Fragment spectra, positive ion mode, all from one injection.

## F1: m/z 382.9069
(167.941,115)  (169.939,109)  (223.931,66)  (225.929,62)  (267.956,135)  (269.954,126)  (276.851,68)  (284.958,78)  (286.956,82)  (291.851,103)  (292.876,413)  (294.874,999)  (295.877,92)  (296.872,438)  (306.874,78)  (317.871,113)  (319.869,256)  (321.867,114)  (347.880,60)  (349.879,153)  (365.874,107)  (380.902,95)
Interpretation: Likely inorganic or metal-containing ion. (p = 0.80). Eluted at 363 s.

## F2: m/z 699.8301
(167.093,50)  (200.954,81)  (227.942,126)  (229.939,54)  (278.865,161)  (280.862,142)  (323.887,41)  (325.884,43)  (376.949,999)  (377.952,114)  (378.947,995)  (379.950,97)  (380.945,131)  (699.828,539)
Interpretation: Likely inorganic or metal-containing ion. (p = 0.80). Eluted at 375 s.

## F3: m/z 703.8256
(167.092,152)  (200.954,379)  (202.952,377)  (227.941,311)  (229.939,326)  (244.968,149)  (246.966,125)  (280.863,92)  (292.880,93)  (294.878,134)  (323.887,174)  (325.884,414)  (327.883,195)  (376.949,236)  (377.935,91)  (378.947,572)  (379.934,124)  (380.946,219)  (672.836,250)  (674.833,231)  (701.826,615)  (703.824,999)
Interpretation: Not annotated. Eluted at 368 s.

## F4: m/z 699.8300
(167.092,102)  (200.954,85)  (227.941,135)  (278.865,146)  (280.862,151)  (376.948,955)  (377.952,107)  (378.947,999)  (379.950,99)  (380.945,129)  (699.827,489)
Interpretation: Likely inorganic or metal-containing ion. (p = 0.80). Eluted at 377 s.

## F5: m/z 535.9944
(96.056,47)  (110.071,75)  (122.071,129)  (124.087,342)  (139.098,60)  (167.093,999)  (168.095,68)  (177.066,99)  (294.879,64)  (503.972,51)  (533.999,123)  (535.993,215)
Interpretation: Small ions: 139.098 C6H11N4+, 124.087 C6H10N3+, 122.071 C6H8N3+, 110.071 C5H8N3+. Eluted at 370 s.

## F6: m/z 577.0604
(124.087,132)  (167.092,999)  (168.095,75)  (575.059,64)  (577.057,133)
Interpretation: Small ions: 124.087 C6H10N3+. Eluted at 376 s.

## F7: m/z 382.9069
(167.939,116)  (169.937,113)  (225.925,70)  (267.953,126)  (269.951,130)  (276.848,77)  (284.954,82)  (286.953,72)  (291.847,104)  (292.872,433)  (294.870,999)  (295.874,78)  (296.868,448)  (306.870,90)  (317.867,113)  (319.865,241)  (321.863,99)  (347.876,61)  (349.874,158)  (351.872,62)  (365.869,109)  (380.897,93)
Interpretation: Likely inorganic or metal-containing ion. (p = 0.80). Eluted at 361 s.

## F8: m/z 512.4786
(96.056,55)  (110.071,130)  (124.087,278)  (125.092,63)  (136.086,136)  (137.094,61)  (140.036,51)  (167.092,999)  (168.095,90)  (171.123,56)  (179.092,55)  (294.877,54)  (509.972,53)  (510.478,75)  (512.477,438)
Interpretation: Small ions: 171.123 C7H15N4O+, 136.086 C7H10N3+, 124.087 C6H10N3+, 110.071 C5H8N3+, 96.056 C4H6N3+. Eluted at 364 s.

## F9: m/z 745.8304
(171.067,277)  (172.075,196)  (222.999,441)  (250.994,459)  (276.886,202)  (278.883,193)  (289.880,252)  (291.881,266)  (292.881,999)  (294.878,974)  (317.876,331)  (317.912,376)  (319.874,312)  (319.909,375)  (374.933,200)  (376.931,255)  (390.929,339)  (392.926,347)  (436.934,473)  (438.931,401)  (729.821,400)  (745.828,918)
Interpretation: No annotation. Eluted at 372 s.

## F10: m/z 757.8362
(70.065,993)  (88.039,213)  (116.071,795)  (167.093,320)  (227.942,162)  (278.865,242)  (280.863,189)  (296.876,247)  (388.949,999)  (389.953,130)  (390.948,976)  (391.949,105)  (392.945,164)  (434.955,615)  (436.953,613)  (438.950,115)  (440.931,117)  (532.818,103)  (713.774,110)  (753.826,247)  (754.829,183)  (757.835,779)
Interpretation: Small ions: 116.071 C5H10NO2+, 88.039 C3H6NO2+, 70.065 C4H8N+. Often a marker: 70.065 (proline immonium); isomers are possible. Eluted at 372 s.

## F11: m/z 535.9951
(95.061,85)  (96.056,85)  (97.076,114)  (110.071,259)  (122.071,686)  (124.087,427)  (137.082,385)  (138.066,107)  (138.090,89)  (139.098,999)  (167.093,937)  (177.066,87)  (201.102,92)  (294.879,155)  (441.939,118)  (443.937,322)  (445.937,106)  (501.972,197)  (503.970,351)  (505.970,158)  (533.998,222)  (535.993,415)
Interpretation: Small ions: 139.098 C6H11N4+, 138.066 C6H8N3O+, 137.082 C6H9N4+, 124.087 C6H10N3+, 122.071 C6H8N3+, 110.071 C5H8N3+, 97.076 C5H9N2+, 96.056 C4H6N3+, 95.061 C5H7N2+. Often a marker: 110.071 (histidine immonium); isomers are possible. Eluted at 372 s.

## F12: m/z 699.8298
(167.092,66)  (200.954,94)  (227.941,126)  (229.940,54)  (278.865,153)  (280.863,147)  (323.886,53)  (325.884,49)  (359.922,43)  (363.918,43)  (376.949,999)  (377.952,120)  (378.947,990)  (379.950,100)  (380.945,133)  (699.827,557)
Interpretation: Likely inorganic or metal-containing ion. (p = 0.80). Eluted at 373 s.

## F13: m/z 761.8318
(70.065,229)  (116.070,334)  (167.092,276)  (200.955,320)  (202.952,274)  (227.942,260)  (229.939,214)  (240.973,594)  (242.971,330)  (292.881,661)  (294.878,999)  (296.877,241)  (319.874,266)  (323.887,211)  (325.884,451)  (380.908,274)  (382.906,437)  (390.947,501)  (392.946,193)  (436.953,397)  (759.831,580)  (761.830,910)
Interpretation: Small ions: 116.070 C5H10NO2+, 70.065 C4H8N+. Often a marker: 70.065 (proline immonium); isomers are possible. Eluted at 366 s.

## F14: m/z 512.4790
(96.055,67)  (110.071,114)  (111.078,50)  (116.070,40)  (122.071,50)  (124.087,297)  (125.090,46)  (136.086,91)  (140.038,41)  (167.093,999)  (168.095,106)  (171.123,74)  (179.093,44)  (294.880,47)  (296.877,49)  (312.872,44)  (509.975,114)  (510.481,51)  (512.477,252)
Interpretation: Small ions: 171.123 C7H15N4O+, 136.086 C7H10N3+, 124.087 C6H10N3+, 110.071 C5H8N3+, 96.055 C4H6N3+. Eluted at 367 s.

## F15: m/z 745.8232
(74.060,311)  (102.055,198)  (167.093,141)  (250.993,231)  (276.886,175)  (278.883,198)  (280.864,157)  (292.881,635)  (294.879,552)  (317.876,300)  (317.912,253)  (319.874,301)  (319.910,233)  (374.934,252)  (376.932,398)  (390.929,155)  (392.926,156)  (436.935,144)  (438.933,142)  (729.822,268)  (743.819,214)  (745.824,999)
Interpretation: Small ions: 102.055 C4H8NO2+, 74.060 C3H8NO+. Eluted at 370 s.

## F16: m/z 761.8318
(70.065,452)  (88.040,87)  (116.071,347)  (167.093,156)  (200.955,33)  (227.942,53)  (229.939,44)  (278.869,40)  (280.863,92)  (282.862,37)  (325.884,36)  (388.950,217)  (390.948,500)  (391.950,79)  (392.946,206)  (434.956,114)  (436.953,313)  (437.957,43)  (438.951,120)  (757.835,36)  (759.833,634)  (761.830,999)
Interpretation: Small ions: 116.071 C5H10NO2+, 88.040 C3H6NO2+, 70.065 C4H8N+. Often a marker: 70.065 (proline immonium); isomers are possible. Eluted at 371 s.

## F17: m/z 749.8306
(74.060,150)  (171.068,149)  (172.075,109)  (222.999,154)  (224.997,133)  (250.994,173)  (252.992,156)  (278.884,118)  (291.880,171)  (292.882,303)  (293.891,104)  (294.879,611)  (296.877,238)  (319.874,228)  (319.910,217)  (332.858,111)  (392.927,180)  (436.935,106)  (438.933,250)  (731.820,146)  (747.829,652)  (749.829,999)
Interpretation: Neutral losses: H2O to 731.820. Small ions: 74.060 C3H8NO+. Eluted at 371 s.

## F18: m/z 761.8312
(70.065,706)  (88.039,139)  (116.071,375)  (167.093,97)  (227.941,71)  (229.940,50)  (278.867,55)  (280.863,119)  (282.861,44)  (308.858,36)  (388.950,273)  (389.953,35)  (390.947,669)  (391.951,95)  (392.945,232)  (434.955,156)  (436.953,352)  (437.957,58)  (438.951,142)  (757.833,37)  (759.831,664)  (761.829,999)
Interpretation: Small ions: 116.071 C5H10NO2+, 88.039 C3H6NO2+, 70.065 C4H8N+. Often a marker: 70.065 (proline immonium); isomers are possible. Eluted at 373 s.

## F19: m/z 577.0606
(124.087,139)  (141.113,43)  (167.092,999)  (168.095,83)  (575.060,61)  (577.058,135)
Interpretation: Small ions: 124.087 C6H10N3+. Eluted at 375 s.

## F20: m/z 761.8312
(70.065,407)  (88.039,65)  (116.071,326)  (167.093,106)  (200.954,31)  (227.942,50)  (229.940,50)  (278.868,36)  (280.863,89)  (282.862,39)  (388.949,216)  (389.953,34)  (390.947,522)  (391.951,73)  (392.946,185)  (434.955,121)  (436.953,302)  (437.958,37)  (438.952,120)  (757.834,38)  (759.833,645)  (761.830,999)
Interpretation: Small ions: 116.071 C5H10NO2+, 88.039 C3H6NO2+, 70.065 C4H8N+. Often a marker: 70.065 (proline immonium); isomers are possible. Eluted at 369 s.

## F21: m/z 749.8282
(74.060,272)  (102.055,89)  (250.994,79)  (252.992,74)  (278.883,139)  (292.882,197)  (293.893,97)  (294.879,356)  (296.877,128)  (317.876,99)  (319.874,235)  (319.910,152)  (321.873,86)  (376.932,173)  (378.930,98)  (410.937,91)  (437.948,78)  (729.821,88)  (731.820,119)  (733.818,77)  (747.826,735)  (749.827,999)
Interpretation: Neutral losses: HF to 729.821. Small ions: 102.055 C4H8NO2+, 74.060 C3H8NO+. Eluted at 369 s.

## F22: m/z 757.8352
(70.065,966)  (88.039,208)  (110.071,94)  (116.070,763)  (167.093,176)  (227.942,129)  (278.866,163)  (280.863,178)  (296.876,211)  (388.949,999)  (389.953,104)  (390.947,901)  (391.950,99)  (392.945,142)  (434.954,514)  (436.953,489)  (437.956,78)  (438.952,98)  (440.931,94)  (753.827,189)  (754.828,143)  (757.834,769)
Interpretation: Small ions: 116.070 C5H10NO2+, 110.071 C5H8N3+, 88.039 C3H6NO2+, 70.065 C4H8N+. Often a marker: 70.065 (proline immonium); isomers are possible. Eluted at 374 s.

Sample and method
Organism or sample type: Suberea (sponge)
Run details: setting: Solomon Islands; method: C18 reversed phase, positive ESI, Bruker ImpactII Qq-TOF; extract: dichloromethane-methanol (1:1); material: frozen sponge tissue
Study: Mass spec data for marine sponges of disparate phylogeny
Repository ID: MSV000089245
